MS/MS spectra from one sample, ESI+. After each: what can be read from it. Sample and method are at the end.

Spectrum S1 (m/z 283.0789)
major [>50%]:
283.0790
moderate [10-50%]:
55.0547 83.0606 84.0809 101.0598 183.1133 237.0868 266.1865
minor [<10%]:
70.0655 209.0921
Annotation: Fragments with one fitting formula: 101.0598 C5H9O2+, 83.0606 C4H7N2+, 70.0655 C4H8N+, 55.0547 C4H7+. Often a marker: 70.0655 (proline immonium); isomers are possible. It comes off at 0.7 min.

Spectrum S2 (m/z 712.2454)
major [>50%]:
85.0286 [C4H5O2+] 135.0444 [C8H7O2+]
moderate [10-50%]:
97.0285 [C5H5O2+] 127.0393 [C6H7O3+] 145.0499 [C6H9O4+] 151.0393 [C8H7O3+] 173.0602 [C11H9O2+] 185.0602 [C12H9O2+] 203.0708 [C12H11O3+] 233.0811 [C13H13O4+]
Annotation: Tentatively OCC1OC(OC2C(O)C(CO)OC(Oc3cc4c(cc3C3OCC5C(c6ccc7c(c6)OCO7)OCC35)OCO4)C2O)C(O)C(O)C1O or a related isomer (C32H38O17, [M+NH4]+). Class: Lignan glycosides. It comes off at 3.3 min.
Ranked candidates for C32H38O17 [M+NH4]+: Sesaminol glucosyl-(1->2)-glucoside, OCC1OC(OC2C(Oc3cc4c(cc3C3OCC5C(c6ccc7c(c6)OCO7)OCC35)OCO4)OC(CO)C(O)C2O)C(O)C(O)C1O (0.15); OCC1OC(OC2C(CO)OC(Oc3cc4c(cc3C3OCC5C(c6ccc7c(c6)OCO7)OCC35)OCO4)C(O)C2O)C(O)C(O)C1O (0.14); OCC1OC(OC2C(O)C(CO)OC(Oc3cc4c(cc3C3OCC5C(c6ccc7c(c6)OCO7)OCC35)OCO4)C2O)C(O)C(O)C1O (0.11); Neocuscutoside C, OCC1OC(OCC2OC(Oc3cc4c(cc3C3OCC5C(c6ccc7c(c6)OCO7)OCC35)OCO4)C(O)C(O)C2O)C(O)C(O)C1O (0.05); not listed (0.55)

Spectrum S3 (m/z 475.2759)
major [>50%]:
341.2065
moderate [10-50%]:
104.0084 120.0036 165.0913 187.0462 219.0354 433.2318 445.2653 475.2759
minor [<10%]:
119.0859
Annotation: Neutral losses: CH2O to 445.2653. Fragments with one fitting formula: 165.0913 C10H13O2+, 119.0859 C9H11+. It comes off at 5.4 min.

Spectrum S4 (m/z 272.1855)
major [>50%]:
58.0656 [C3H8N+] 272.1861 [C14H26NO4+ precursor]
moderate [10-50%]:
70.0656 [C4H8N+] 81.0337 [C5H5O+] 84.0811 [C5H10N+] 86.0965 [C5H12N+] 112.1123 [C7H14N+] 114.1282 [C7H16N+] 123.1173 [C9H15+] 248.9011
Annotation: C14H26NO4+; most likely C14H25NO4 as [M+H]+. No structure assigned. It comes off at 2.2 min.
Ranked candidates for C14H25NO4 [M+H]+: COC(=O)CCC(=O)OC1CC(C)(C)NC(C)(C)C1 (0.16); CC1(C)CC(OC(=O)CCCC(=O)O)CC(C)(C)N1 (0.13); not listed (0.71)

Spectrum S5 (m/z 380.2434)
major [>50%]:
380.2431 [C21H34NO5+ precursor]
minor [<10%]:
70.0654 [C4H8N+] 81.0336 [C5H5O+] 84.0809 [C5H10N+] 86.0965 [C5H12N+] 123.0439 [C7H7O2+] 124.0760 [C7H10NO+] 137.0602 [C8H9O2+] 187.1448 189.0551 [C11H9O3+]
Annotation: Tentative composition C21H34NO5+. It comes off at 2.7 min.

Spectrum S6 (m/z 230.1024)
major [>50%]:
184.1085 230.1025 [C10H16NO5+ precursor]
moderate [10-50%]:
70.0654 [C4H8N+] 81.0337 [C5H5O+] 86.0601 [C4H8NO+] 98.0601 [C5H8NO+] 138.1029 140.0709 [C7H10NO2+ (loss of C3H6O3)] 194.0817 [C10H12NO3+ (loss of 2 H2O)] 212.0922 [C10H14NO4+ (loss of H2O)]
Annotation: Ion formula C10H16NO5+; adduct and structure open. It comes off at 0.4 min.

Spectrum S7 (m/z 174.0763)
major [>50%]:
114.0916 128.0709 [C6H10NO2+ (loss of CH2O2)]
moderate [10-50%]:
70.0655 [C4H8N+] 72.0811 [C4H10N+] 88.0394 [C3H6NO2+ (loss of C4H6O2)] 101.0598 [C5H9O2+ (loss of C2H3NO2)] 113.1075 140.1074 156.1133 159.0765
Annotation: C7H12NO4+; most likely C7H11NO4 as [M+H]+. No structure assigned. It comes off at 0.3 min.

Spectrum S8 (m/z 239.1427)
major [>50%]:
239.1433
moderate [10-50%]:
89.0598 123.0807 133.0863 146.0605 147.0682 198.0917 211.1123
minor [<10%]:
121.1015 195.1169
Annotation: Neutral losses: C2H4 to 211.1123. Fragments with one fitting formula: 133.0863 C6H13O3+, 123.0807 C8H11O+, 121.1015 C9H13+, 89.0598 C4H9O2+. Often a marker: 133.0863 (polyethylene glycol unit), 89.0598 (polyethylene glycol unit); isomers are possible. It comes off at 3.2 min.

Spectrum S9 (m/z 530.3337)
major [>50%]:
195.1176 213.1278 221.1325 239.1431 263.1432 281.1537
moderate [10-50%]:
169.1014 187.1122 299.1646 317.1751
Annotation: Fragments with one fitting formula: 169.1014 C13H13+. It comes off at 2.6 min.

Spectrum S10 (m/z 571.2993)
major [>50%]:
145.0611 [C5H9N2O3+]
moderate [10-50%]:
116.0345 [C4H6NO3+] 399.2857 [C21H39N2O5+]
minor [<10%]:
59.0497 [C3H7O+] 88.0394 [C3H6NO2+] 91.8885 106.0501 [C3H8NO3+] 146.0646 173.0210 [C3H10O6P+] 381.2755 [C21H37N2O4+]
Annotation: Tentative composition C24H48N2O11P+. Class: Carboxylic acids and derivatives. It comes off at 4.8 min.

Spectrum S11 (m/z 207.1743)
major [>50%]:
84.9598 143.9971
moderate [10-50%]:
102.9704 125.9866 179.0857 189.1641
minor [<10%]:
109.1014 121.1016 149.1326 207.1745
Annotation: Ion formula C14H23O+; adduct and structure open. Much of the strong signal is not assigned to this ion. It comes off at 5.4 min.

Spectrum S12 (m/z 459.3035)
major [>50%]:
235.0520 [C12H12O3P+] 291.1146 [C16H20O3P+] 347.1772 [C20H28O3P+]
moderate [10-50%]:
57.0704 [C4H9+] 119.0859 [C9H11+] 292.1178 348.1804
minor [<10%]:
135.0807 236.0554 403.2404 [C24H36O3P+ (loss of C4H8)]
Annotation: C28H44O3P+; most likely C28H43O3P as [M+H]+. No structure assigned. Class: Benzene and substituted derivatives. It comes off at 7.6 min.
Ranked candidates for C28H43O3P [M+H]+: bis(2,4-ditert-butylphenyl) hydrogen phosphite, CC(C)(C)c1ccc(OP(O)Oc2ccc(C(C)(C)C)cc2C(C)(C)C)c(C(C)(C)C)c1 (0.49); bis(3,5-ditert-butylphenyl) hydrogen phosphite, CC(C)(C)c1cc(OP(O)Oc2cc(C(C)(C)C)cc(C(C)(C)C)c2)cc(C(C)(C)C)c1 (0.03); bis(3,4-ditert-butylphenyl) hydrogen phosphite, CC(C)(C)c1ccc(OP(O)Oc2ccc(C(C)(C)C)c(C(C)(C)C)c2)cc1C(C)(C)C (0.03); not listed (0.45)

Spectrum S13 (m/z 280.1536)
major [>50%]:
280.1542 [C15H22NO4+ precursor]
moderate [10-50%]:
136.0762 [C8H10NO+] 268.1295
minor [<10%]:
70.0654 [C4H8N+] 72.0811 [C4H10N+] 84.0810 [C5H10N+] 101.0599 [C5H9O2+] 148.1123 [C10H14N+] 149.0235 [C8H5O3+] 164.0706 [C9H10NO2+]
Annotation: Tentative composition C15H22NO4+. A better scan would help confirm this. It comes off at 0.7 min.

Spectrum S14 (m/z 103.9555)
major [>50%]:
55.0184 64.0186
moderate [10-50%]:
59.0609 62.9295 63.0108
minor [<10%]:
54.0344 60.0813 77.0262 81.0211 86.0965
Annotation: No confident match or formula. It comes off at 8.2 min.

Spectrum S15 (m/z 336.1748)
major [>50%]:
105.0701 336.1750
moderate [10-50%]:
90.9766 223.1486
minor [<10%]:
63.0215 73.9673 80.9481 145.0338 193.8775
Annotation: Tentative formulas, best first: C25H22N+ 0.51. Fragments with one fitting formula: 105.0701 C8H9+. It comes off at 4.2 min.

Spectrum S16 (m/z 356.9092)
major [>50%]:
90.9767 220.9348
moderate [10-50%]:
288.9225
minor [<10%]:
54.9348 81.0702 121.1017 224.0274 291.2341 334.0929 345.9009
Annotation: Fragments with one fitting formula: 121.1017 C9H13+, 81.0702 C6H9+. It comes off at 4.5 min.

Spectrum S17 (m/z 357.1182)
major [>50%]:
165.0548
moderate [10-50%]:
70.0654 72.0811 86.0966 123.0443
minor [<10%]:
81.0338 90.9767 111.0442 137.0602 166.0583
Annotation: Fragments with one fitting formula: 137.0602 C8H9O2+, 123.0443 C7H7O2+, 111.0442 C6H7O2+, 86.0966 C5H12N+, 81.0338 C5H5O+, 72.0811 C4H10N+, 70.0654 C4H8N+. It comes off at 2.0 min.

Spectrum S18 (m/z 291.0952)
major [>50%]:
291.0953 [C12H16N2NaO5+ precursor]
minor [<10%]:
70.0655 [C4H8N+] 84.0809 [C5H10N+] 86.0965 [C5H12N+] 99.0442 [C5H7O2+] 123.0445 [C7H7O2+] 173.1287 175.0993 [C11H13NO+•] 187.1445 191.1183
Annotation: C12H16N2NaO5+; most likely C12H16N2O5 as [M+Na]+. No structure assigned. This ion alone may not settle the call. It comes off at 0.5 min.

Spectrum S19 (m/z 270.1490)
major [>50%]:
270.1490 [C17H20NO2+ precursor]
moderate [10-50%]:
101.0598 [C5H9O2+] 152.0710 [C8H10NO2+] 170.0966 [C12H12N+] 180.0660 207.0510 225.0610 226.1073
minor [<10%]:
112.0757 [C6H10NO+] 248.0769
Annotation: C17H20NO2+; most likely C17H19NO2 as [M+H]+. No structure assigned. It comes off at 2.7 min.

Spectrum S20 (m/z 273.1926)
major [>50%]:
273.1922 [C12H25N4O3+ precursor]
moderate [10-50%]:
70.0655 [C4H8N+] 84.0808 [C5H10N+] 86.0965 [C5H12N+] 115.0868 [C5H11N2O+] 116.0707 [C5H10NO2+] 142.0324 158.0926 [C6H12N3O2+] 214.1441 [C11H20NO3+ (loss of CH5N3)] 256.1657 [C12H22N3O3+ (loss of NH3)]
Annotation: C12H25N4O3+; most likely C12H24N4O3 as [M+H]+. No structure assigned. Class: Carboxylic acids and derivatives. It comes off at 2.1 min.

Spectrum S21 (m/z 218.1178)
major [>50%]:
60.0449 [C2H6NO+] 126.0917 [C7H12NO+ (loss of C6H4O)] 132.1023 144.1022 218.1178 [C13H16NO2+ precursor]
moderate [10-50%]:
86.0965 [C5H12N+] 101.0599 [C5H9O2+] 118.0865 [C5H12NO2+] 154.0865 [C8H12NO2+ (loss of C5H4)] 173.1288
Annotation: Tentative composition C13H16NO2+. It comes off at 0.5 min.

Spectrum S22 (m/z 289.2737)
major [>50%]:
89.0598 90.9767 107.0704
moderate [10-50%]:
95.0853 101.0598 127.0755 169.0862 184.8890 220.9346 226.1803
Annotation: C17H37O3+; most likely C17H36O3 as [M+H]+. No structure assigned. It comes off at 6.4 min.

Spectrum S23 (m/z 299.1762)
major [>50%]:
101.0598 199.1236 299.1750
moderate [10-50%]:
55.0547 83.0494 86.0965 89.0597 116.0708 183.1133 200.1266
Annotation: Fragments with one fitting formula: 116.0708 C5H10NO2+, 101.0598 C5H9O2+, 89.0597 C4H9O2+, 86.0965 C5H12N+, 83.0494 C5H7O+, 55.0547 C4H7+. Often a marker: 89.0597 (polyethylene glycol unit), 86.0965 (leucine or isoleucine immonium); isomers are possible. It comes off at 2.9 min.

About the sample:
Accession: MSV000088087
